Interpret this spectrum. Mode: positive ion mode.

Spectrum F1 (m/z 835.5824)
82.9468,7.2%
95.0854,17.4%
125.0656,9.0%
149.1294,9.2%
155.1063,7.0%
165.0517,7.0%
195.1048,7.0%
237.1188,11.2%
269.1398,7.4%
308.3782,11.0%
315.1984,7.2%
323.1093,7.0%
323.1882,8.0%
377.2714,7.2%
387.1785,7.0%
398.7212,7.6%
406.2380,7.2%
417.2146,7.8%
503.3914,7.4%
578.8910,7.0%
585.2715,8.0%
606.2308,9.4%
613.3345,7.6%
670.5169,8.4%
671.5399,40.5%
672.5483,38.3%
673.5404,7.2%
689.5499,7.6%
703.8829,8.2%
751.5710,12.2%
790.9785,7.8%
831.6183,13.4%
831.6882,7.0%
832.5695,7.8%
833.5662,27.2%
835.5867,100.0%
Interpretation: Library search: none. Formula: undetermined. Fragments with one fitting formula: 155.1063 C9H15O2+, 95.0854 C7H11+. tR 710 s.

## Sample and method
Organism or sample type: Citrus sinensis
Mass spectrometer: maXis 4G
Preparation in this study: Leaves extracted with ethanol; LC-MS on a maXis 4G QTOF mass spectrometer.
Material: leaf
Method: maXis 4G LC-MS
Extract: ethanol
Data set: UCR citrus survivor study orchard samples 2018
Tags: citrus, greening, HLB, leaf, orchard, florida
